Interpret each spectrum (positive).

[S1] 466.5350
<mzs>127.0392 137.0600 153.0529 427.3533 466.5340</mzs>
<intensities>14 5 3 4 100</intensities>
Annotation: Tentative composition C32H68N+. Retention time: 527 s.

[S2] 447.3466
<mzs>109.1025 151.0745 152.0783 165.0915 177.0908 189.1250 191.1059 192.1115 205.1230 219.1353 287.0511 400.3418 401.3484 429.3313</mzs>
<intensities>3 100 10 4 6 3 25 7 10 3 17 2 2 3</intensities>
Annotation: Tentatively 13'-Carboxy-gamma-tocopherol, Cc1c(O)cc2c(c1C)OC(C)(CCCC(C)CCCC(C)CCCC(C)C(=O)O)CC2 or a related isomer (C28H46O4, [M+H]+). Retention time: 533 s.
Annotated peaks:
- 205.1230 C13H17O2+
- 191.1059 C12H15O2+
- 177.0908 C11H13O2+
- 151.0745 C9H11O2+
Ranked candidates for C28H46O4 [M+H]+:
- 0.53 13'-Carboxy-gamma-tocopherol, Cc1c(O)cc2c(c1C)OC(C)(CCCC(C)CCCC(C)CCCC(C)C(=O)O)CC2
- 0.11 CC1=C(C)C(=O)C(CCC(C)CCCC(C)CCCC(C)CCCC(C)C(=O)O)=CC1=O
- 0.03 COc1cc(C)c2c(c1)CCC(C)(CCCC(C)CCCC(C)CCCC(C)C(=O)O)O2
- 0.33 none of these

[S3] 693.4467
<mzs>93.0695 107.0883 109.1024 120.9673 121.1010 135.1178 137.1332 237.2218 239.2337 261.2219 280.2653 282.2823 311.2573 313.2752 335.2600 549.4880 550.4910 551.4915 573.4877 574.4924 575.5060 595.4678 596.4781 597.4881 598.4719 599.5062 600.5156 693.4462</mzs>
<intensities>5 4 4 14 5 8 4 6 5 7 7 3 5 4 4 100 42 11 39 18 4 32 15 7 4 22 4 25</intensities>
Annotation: Likely formula C37H67O8P ([M+Na]+, ion C37H67NaO8P+). Retention time: 601 s.
Annotated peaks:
- 693.4462 C37H67NaO8P+ precursor
- 597.4881 C37H66NaO4+ (loss of HO4P)
- 596.4781 C37H65NaO4+•
- 595.4678 C37H64NaO4+ (loss of H3PO4)
- 573.4877 C35H66NaO4+
- 313.2752 C19H37O3+
- 261.2219 C18H29O+
- 237.2218 C16H29O+
- 121.1010 C9H13+
- 93.0695 C7H9+

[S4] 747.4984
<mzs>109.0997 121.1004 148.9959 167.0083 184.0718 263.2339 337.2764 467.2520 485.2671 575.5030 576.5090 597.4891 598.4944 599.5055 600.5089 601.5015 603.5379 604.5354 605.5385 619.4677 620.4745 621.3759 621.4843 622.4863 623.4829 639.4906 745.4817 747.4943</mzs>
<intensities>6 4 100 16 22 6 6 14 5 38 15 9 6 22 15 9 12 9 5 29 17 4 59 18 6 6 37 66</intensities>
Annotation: Tentative composition C41H73NaO8P+. Retention time: 633 s.
Annotated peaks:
- 747.4943 C41H73NaO8P+ precursor
- 639.4906 C39H69NaO3P+
- 603.5379 C39H71O4+
- 599.5055 C39H67O4+
- 597.4891 C39H65O4+
- 485.2671 C25H42O7P+
- 467.2520 C23H41NaO6P+
- 263.2339 C16H32NaO+
- 184.0718 C9H12O4+•
- 167.0083 C2H9NaO5P+
- 121.1004 C9H13+

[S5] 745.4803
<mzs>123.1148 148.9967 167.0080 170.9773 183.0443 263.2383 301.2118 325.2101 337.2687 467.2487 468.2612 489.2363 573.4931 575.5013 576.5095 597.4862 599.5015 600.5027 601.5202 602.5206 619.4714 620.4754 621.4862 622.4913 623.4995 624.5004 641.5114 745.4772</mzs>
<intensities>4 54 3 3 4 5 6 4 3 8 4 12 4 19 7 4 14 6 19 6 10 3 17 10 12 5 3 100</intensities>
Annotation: Likely formula C41H71O8P ([M+Na]+, ion C41H71NaO8P+). Class: Glycerophospholipids. A better scan would help confirm this. Retention time: 662 s.
Annotated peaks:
- 745.4772 C41H71NaO8P+ precursor
- 623.4995 C39H68NaO4+
- 622.4913 C39H67NaO4+•
- 621.4862 C39H66NaO4+
- 601.5202 C39H69O4+
- 489.2363 C25H39NaO6P+
- 301.2118 C18H30NaO2+
- 263.2383 C18H31O+
- 183.0443 C12H7O2+
- 167.0080 C2H9NaO5P+
- 148.9967 C2H7NaO4P+
Ranked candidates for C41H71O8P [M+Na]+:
- 0.30 CCC=CCC=CCC=CCCCCCCCC(=O)OC(COC(=O)CCCCCCCC=CCC=CCCCCC)COP(=O)(O)OCC
- 0.70 none of these

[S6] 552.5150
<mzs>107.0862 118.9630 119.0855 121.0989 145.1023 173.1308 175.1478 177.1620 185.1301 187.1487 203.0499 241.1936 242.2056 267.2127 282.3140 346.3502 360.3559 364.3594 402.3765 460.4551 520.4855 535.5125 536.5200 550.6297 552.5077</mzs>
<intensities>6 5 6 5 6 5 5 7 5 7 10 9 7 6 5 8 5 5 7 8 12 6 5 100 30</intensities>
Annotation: By mass alone: 119.0855 C9H11+, 107.0862 C8H11+. Retention time: 681 s.

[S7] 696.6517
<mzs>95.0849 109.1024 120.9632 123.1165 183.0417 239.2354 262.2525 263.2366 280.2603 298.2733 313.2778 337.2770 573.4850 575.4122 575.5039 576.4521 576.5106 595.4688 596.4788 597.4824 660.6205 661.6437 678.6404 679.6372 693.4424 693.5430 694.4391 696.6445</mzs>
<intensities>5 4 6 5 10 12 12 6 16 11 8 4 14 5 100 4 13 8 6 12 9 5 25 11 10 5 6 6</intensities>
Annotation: Tentative composition C43H86NO5+. Much of the strong signal is not assigned to this ion. Retention time: 681 s.

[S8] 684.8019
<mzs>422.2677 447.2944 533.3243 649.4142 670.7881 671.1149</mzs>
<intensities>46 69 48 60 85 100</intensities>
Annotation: Reads as inorganic or metal-containing ion. A better scan would help confirm this. Retention time: 717 s.

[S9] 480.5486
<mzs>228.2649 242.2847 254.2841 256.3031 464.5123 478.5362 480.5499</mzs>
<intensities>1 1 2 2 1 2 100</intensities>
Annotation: The ion is C33H70N+. Retention time: 778 s.

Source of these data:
Source given for the study: food metagenome
MS platform: maXis
Sample metadata: setting: solid material, frozen; material: Blackberries_raw; method: C18 reverse phase UHPLC, ESI positive, Bruker maXis impact HD; food category: food_source_plant; extract: ethanol-water (19:1)
Data set: GFOP - Food - Beverage - Data set 1
MassIVE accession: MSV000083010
